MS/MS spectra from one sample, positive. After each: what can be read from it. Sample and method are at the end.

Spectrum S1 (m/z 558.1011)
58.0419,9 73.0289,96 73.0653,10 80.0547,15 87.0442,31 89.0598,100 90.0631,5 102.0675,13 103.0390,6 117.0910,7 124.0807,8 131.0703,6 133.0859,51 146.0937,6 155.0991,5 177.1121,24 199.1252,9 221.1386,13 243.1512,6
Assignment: Fragments with one fitting formula: 131.0703 C6H11O3+, 117.0910 C6H13O2+, 103.0390 C4H7O3+, 89.0598 C4H9O2+, 87.0442 C4H7O2+, 73.0653 C4H9O+, 73.0289 C3H5O2+. Often a marker: 89.0598 (polyethylene glycol unit); isomers are possible. Formula candidates: C22H25NO14P+, score 0.15. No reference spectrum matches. The spectrum may be mixed. tR 665 s. Collision energy 30.

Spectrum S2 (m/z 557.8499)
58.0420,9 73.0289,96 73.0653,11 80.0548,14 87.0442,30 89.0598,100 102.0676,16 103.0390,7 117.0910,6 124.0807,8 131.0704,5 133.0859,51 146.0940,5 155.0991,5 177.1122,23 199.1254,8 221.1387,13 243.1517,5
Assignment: Fragments with one fitting formula: 117.0910 C6H13O2+, 103.0390 C4H7O3+, 89.0598 C4H9O2+, 87.0442 C4H7O2+, 73.0653 C4H9O+, 73.0289 C3H5O2+. Often a marker: 89.0598 (polyethylene glycol unit); isomers are possible. No confident formula. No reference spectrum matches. The spectrum may be mixed. tR 665 s. Collision energy 30.

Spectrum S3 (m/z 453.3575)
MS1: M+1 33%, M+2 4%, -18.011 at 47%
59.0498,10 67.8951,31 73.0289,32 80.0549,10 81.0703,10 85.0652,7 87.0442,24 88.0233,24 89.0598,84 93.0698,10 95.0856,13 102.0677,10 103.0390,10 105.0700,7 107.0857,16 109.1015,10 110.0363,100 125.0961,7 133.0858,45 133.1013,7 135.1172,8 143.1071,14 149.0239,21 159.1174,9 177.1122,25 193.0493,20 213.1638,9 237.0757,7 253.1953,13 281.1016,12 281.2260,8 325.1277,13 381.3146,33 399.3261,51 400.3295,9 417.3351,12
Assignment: Best ion formula, uncertain: C27H49O5+. tR 668 s. Collision energy 30.
Candidates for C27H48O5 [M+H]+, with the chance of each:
5alpha-cholestan-3beta,6beta,15alpha,16beta,26-pentol, CC(CO)CCCC(C)C1C(O)C(O)C2C3CC(O)C4CC(O)CCC4(C)C3CCC12C 11%
5alpha-cholestan-3beta,6alpha,8beta,15alpha,24S-triol, CC(C)C(O)CCC(C)C1CC(O)C2C1(C)CCC1C3(C)CCC(O)CC3C(O)CC12O 3%
other 86%
Peak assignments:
m/z 59.0498 C3H7O+
m/z 73.0289 C3H5O2+
m/z 81.0703 C6H9+
m/z 85.0652 C5H9O+
m/z 87.0442 C4H7O2+
m/z 93.0698 C7H9+
m/z 95.0856 C7H11+
m/z 103.0390 C4H7O3+
m/z 105.0700 C8H9+
m/z 107.0857 C8H11+
m/z 109.1015 C8H13+
m/z 110.0363 C6H6O2+•
m/z 125.0961 C8H13O+
m/z 135.1172 C10H15+
m/z 143.1071 C8H15O2+
m/z 149.0239 C8H5O3+
m/z 159.1174 C12H15+
m/z 213.1638 C16H21+
m/z 381.3146 C27H41O+ (loss of H8O4)
m/z 399.3261 C27H43O2+ (loss of 3 H2O)
m/z 417.3351 C27H45O3+ (loss of 2 H2O)

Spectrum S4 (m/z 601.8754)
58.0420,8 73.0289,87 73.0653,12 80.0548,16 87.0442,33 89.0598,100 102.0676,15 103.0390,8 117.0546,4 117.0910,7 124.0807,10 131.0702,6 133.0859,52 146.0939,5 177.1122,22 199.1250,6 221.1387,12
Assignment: Fragments with one fitting formula: 131.0702 C6H11O3+, 117.0910 C6H13O2+, 103.0390 C4H7O3+, 89.0598 C4H9O2+, 87.0442 C4H7O2+, 73.0653 C4H9O+, 73.0289 C3H5O2+. Often a marker: 89.0598 (polyethylene glycol unit); isomers are possible. No confident formula. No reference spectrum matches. The spectrum may be mixed. tR 672 s. Collision energy 30.

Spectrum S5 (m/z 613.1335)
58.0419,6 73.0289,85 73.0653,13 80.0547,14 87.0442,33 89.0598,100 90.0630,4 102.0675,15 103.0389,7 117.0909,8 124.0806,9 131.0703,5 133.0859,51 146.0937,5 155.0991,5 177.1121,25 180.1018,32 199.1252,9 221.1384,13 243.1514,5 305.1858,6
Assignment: Fragments with one fitting formula: 117.0909 C6H13O2+, 103.0389 C4H7O3+, 89.0598 C4H9O2+, 87.0442 C4H7O2+, 73.0653 C4H9O+, 73.0289 C3H5O2+. Often a marker: 89.0598 (polyethylene glycol unit); isomers are possible. No confident formula. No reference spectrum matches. The spectrum may be mixed. tR 673 s. Collision energy 30.

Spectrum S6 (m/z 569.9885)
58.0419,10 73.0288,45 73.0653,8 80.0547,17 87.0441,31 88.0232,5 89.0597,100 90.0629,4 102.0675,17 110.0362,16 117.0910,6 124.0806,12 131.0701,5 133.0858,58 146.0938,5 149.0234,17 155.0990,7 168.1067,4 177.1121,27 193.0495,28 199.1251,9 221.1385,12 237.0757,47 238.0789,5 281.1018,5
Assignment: Fragments with one fitting formula: 117.0910 C6H13O2+, 89.0597 C4H9O2+, 87.0441 C4H7O2+, 73.0653 C4H9O+, 73.0288 C3H5O2+. Often a marker: 89.0597 (polyethylene glycol unit); isomers are possible. No confident formula. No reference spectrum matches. The spectrum may be mixed. tR 675 s. Collision energy 30.

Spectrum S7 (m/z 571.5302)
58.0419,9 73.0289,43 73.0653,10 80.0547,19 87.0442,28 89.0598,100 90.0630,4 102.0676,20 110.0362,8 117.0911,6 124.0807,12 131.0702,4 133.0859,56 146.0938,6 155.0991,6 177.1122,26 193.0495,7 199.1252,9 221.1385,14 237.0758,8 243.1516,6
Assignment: Fragments with one fitting formula: 117.0911 C6H13O2+, 89.0598 C4H9O2+, 87.0442 C4H7O2+, 73.0653 C4H9O+, 73.0289 C3H5O2+. Often a marker: 89.0598 (polyethylene glycol unit); isomers are possible. No confident formula. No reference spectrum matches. The spectrum may be mixed. tR 676 s. Collision energy 30.

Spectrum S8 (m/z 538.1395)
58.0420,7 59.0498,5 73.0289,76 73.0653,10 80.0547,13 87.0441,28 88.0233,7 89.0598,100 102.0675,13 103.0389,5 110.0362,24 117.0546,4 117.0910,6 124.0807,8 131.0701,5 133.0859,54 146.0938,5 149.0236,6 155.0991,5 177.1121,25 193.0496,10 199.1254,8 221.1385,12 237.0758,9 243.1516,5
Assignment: Fragments with one fitting formula: 117.0910 C6H13O2+, 103.0389 C4H7O3+, 89.0598 C4H9O2+, 87.0441 C4H7O2+, 73.0653 C4H9O+, 73.0289 C3H5O2+. Often a marker: 89.0598 (polyethylene glycol unit); isomers are possible. No confident formula. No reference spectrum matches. The spectrum may be mixed. tR 678 s. Collision energy 30.

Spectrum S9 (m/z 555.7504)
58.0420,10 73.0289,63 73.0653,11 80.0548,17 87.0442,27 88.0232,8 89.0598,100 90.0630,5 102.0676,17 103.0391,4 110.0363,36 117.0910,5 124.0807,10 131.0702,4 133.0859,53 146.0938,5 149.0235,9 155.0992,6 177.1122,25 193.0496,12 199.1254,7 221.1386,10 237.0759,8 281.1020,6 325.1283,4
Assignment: Fragments with one fitting formula: 117.0910 C6H13O2+, 89.0598 C4H9O2+, 87.0442 C4H7O2+, 73.0653 C4H9O+, 73.0289 C3H5O2+. Often a marker: 89.0598 (polyethylene glycol unit); isomers are possible. No confident formula. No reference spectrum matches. The spectrum may be mixed. tR 680 s. Collision energy 30.

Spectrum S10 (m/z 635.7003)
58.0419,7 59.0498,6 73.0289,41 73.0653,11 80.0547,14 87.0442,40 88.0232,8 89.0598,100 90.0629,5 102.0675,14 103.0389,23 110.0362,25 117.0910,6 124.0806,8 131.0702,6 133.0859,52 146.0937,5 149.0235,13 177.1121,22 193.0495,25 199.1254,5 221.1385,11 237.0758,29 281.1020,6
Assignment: Fragments with one fitting formula: 131.0702 C6H11O3+, 117.0910 C6H13O2+, 103.0389 C4H7O3+, 89.0598 C4H9O2+, 87.0442 C4H7O2+, 73.0653 C4H9O+, 73.0289 C3H5O2+, 59.0498 C3H7O+. Often a marker: 89.0598 (polyethylene glycol unit); isomers are possible. No confident formula. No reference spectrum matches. The spectrum may be mixed. tR 683 s. Collision energy 30.

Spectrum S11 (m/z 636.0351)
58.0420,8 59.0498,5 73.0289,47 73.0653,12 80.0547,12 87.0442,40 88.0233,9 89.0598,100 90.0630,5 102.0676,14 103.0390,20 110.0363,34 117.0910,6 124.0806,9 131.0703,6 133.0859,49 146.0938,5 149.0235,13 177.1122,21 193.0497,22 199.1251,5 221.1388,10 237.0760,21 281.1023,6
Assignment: Fragments with one fitting formula: 131.0703 C6H11O3+, 117.0910 C6H13O2+, 103.0390 C4H7O3+, 89.0598 C4H9O2+, 87.0442 C4H7O2+, 73.0653 C4H9O+, 73.0289 C3H5O2+, 59.0498 C3H7O+. Often a marker: 89.0598 (polyethylene glycol unit); isomers are possible. No confident formula. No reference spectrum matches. The spectrum may be mixed. tR 684 s. Collision energy 30.

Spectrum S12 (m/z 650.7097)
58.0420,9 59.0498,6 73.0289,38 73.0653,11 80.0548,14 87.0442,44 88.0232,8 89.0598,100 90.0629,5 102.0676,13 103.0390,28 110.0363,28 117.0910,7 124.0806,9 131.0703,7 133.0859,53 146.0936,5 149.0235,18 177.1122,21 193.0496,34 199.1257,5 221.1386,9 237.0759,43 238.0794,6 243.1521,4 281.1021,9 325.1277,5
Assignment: Fragments with one fitting formula: 131.0703 C6H11O3+, 117.0910 C6H13O2+, 103.0390 C4H7O3+, 89.0598 C4H9O2+, 87.0442 C4H7O2+, 73.0653 C4H9O+, 73.0289 C3H5O2+, 59.0498 C3H7O+. Often a marker: 89.0598 (polyethylene glycol unit); isomers are possible. No confident formula. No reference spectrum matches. The spectrum may be mixed. tR 684 s. Collision energy 30.

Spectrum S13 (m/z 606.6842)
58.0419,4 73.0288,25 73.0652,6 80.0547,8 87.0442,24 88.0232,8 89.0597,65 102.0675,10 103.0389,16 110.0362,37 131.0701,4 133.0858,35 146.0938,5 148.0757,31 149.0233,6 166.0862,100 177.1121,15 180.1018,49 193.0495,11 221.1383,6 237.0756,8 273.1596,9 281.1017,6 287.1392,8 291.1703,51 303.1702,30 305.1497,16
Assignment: Fragments with one fitting formula: 103.0389 C4H7O3+, 89.0597 C4H9O2+, 87.0442 C4H7O2+, 73.0652 C4H9O+, 73.0288 C3H5O2+. Often a marker: 89.0597 (polyethylene glycol unit); isomers are possible. No confident formula. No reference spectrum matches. The spectrum may be mixed. tR 685 s. Collision energy 30.

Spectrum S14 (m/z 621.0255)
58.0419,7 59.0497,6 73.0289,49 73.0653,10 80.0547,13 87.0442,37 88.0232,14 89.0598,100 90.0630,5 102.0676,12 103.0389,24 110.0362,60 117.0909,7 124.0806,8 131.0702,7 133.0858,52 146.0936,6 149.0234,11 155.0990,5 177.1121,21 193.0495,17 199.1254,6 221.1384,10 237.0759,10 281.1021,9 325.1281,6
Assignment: Fragments with one fitting formula: 131.0702 C6H11O3+, 117.0909 C6H13O2+, 103.0389 C4H7O3+, 89.0598 C4H9O2+, 87.0442 C4H7O2+, 73.0653 C4H9O+, 73.0289 C3H5O2+, 59.0497 C3H7O+. Often a marker: 89.0598 (polyethylene glycol unit); isomers are possible. Formula candidates: C18H23O20P2+, score 0.35. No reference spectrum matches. The spectrum may be mixed. tR 686 s. Collision energy 30.

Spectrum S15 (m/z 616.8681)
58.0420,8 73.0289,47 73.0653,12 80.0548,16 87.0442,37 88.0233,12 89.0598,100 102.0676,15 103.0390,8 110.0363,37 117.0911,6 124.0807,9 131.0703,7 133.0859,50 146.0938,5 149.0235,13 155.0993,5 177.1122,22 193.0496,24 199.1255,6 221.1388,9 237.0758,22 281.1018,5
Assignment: Fragments with one fitting formula: 131.0703 C6H11O3+, 117.0911 C6H13O2+, 103.0390 C4H7O3+, 89.0598 C4H9O2+, 87.0442 C4H7O2+, 73.0653 C4H9O+, 73.0289 C3H5O2+. Often a marker: 89.0598 (polyethylene glycol unit); isomers are possible. No confident formula. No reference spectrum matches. The spectrum may be mixed. tR 690 s. Collision energy 30.

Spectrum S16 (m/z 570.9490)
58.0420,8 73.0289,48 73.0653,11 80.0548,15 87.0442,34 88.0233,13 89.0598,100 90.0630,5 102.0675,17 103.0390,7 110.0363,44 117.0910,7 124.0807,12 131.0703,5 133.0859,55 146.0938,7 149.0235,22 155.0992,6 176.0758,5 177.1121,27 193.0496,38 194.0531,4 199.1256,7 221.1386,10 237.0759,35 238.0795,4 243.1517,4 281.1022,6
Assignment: Fragments with one fitting formula: 131.0703 C6H11O3+, 117.0910 C6H13O2+, 103.0390 C4H7O3+, 89.0598 C4H9O2+, 87.0442 C4H7O2+, 73.0653 C4H9O+, 73.0289 C3H5O2+. Often a marker: 89.0598 (polyethylene glycol unit); isomers are possible. No confident formula. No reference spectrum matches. The spectrum may be mixed. tR 692 s. Collision energy 30.

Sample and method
MS platform: Thermo Scientific Q Exactive Plus
